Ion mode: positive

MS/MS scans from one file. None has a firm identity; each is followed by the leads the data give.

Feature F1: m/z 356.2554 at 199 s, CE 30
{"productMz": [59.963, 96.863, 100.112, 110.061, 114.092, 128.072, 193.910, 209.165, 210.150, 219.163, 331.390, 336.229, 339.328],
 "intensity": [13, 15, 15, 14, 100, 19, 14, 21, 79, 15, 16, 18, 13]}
Fragments: 210.150 C12H20NO2+, 128.072 C6H10NO2+, 114.092 C6H12NO+, 100.112 C6H14N+. Ion formula probably C18H34N3O4+.

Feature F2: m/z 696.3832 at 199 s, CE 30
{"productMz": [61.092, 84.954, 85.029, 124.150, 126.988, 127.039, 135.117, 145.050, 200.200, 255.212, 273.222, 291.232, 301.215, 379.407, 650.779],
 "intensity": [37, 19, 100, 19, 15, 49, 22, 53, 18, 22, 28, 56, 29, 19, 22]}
Small ions: 135.117 C10H15+, 85.029 C4H5O2+.

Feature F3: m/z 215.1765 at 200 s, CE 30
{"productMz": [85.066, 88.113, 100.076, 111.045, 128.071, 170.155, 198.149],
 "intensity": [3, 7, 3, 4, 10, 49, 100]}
Mass differences fit NH3 to 198.149, CH3NO to 170.155. Peaks explained: 198.149 C11H20NO2+, 170.155 C10H20NO+, 128.071 C6H10NO2+, 88.113 C5H14N+. [M+H]+ of C11H22N2O2; best candidate, uncertain: N'-pentylhexanediamide, CCCCCNC(=O)CCCCC(N)=O. Class: Fatty Acyls.
Chance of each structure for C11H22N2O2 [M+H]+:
- N'-pentylhexanediamide, CCCCCNC(=O)CCCCC(N)=O, p=0.51
- N'-(3-methylbutyl)hexanediamide, CC(C)CCNC(=O)CCCCC(N)=O, p=0.09
- not listed, p=0.40

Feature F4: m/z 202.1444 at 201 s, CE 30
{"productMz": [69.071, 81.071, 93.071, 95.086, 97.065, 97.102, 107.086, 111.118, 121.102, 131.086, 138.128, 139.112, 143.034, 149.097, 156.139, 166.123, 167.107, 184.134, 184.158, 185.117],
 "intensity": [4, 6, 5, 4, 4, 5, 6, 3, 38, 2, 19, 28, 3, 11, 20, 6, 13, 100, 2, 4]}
Mass differences fit H2O to 184.134, H2O + NH3 to 167.107, CH2O2 to 156.139, CH2O2 + H2O to 138.128. Fragments: 184.134 C10H18NO2+, 121.102 C9H13+. [M+H]+ of C10H19NO3; best candidate, uncertain: 10-amino-10-oxodecanoic acid, NC(=O)CCCCCCCCC(=O)O. Class: Fatty Acyls.
Chance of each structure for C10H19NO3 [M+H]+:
- 10-amino-10-oxodecanoic acid, NC(=O)CCCCCCCCC(=O)O, p=0.62
- 8-amino-3,6-dimethyl-8-oxooctanoic acid, CC(CCC(C)CC(=O)O)CC(N)=O, p=0.08
- not listed, p=0.30

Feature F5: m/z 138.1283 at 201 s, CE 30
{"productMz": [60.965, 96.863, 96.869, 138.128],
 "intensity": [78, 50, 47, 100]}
Ion formula probably C9H16N+. Much of the strong signal is not assigned to this ion.

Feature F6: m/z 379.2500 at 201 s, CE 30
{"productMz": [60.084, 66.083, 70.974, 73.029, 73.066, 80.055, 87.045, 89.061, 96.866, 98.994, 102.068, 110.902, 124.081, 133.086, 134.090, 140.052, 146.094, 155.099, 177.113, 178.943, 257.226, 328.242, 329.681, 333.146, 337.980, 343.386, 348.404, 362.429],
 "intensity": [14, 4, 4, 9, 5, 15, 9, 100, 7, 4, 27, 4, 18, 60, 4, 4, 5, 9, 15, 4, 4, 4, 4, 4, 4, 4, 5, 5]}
Small ions: 133.086 C6H13O3+, 89.061 C4H9O2+, 87.045 C4H7O2+, 73.066 C4H9O+, 73.029 C3H5O2+. Formula candidates: C22H35O5+, score 0.26.

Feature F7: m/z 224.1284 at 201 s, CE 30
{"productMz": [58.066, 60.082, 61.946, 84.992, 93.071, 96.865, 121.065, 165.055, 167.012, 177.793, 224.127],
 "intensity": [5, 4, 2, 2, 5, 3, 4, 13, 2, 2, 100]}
Mass differences fit C3H9N to 165.055. Small ions: 121.065 C8H9O+, 93.071 C7H9+, 60.082 C3H10N+.

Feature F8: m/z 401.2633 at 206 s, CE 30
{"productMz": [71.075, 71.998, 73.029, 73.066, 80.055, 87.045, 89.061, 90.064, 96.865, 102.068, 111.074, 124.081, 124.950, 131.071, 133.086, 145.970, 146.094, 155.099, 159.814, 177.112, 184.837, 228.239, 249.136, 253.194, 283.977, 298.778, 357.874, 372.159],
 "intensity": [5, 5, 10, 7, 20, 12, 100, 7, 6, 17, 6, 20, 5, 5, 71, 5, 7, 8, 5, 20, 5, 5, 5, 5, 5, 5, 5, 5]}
Small ions: 133.086 C6H13O3+, 131.071 C6H11O3+, 89.061 C4H9O2+, 87.045 C4H7O2+, 73.029 C3H5O2+.

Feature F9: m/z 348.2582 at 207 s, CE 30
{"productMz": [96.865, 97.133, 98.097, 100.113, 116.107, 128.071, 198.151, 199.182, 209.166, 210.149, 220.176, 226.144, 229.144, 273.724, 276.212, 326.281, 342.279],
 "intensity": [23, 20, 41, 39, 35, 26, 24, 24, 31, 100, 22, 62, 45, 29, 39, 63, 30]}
Small ions: 128.071 C6H10NO2+, 100.113 C6H14N+, 98.097 C6H12N+.

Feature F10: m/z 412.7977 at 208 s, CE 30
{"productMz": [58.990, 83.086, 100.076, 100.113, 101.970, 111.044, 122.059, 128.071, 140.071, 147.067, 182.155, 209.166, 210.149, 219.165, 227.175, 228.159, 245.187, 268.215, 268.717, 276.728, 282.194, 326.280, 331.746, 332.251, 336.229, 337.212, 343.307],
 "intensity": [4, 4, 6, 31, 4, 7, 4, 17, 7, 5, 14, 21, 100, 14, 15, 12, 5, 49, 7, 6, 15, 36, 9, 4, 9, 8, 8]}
Small ions: 128.071 C6H10NO2+, 111.044 C6H7O2+, 100.113 C6H14N+, 100.076 C5H10NO+.

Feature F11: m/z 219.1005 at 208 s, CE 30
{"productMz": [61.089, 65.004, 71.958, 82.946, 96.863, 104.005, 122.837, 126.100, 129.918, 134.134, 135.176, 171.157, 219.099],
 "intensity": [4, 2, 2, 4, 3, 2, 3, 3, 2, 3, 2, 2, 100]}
Ion formula C11H16NaO3+; adduct and structure open. Another ion of the same compound would help confirm this.

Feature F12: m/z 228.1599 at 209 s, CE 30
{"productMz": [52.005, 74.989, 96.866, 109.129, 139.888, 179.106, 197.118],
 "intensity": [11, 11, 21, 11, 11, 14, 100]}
Mass differences fit CH5N to 197.118. Ion formula probably C12H22NO3+.

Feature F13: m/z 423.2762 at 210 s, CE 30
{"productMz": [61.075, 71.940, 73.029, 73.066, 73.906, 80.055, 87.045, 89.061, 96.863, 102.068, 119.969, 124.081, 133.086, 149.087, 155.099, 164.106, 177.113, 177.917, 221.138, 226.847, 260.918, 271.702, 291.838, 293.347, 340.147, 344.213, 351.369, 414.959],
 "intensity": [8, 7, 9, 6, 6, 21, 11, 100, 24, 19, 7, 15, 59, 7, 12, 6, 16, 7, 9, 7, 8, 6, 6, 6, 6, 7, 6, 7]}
Fragment formulas: 87.045 C4H7O2+, 73.066 C4H9O+, 73.029 C3H5O2+. Ion formula probably C24H39O6+.

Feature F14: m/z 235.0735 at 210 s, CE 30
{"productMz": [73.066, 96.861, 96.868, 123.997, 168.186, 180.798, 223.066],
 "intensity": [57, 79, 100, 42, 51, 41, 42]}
Ion formula C11H16KO3+; adduct and structure open. Another ion of the same compound would help confirm this. Much of the strong signal is not assigned to this ion.

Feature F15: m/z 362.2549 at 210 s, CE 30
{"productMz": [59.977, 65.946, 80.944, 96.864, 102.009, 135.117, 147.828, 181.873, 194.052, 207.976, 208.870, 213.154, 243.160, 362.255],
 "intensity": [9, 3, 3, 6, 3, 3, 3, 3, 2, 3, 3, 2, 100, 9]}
Formula candidates: C18H36NO6+, score 0.20.
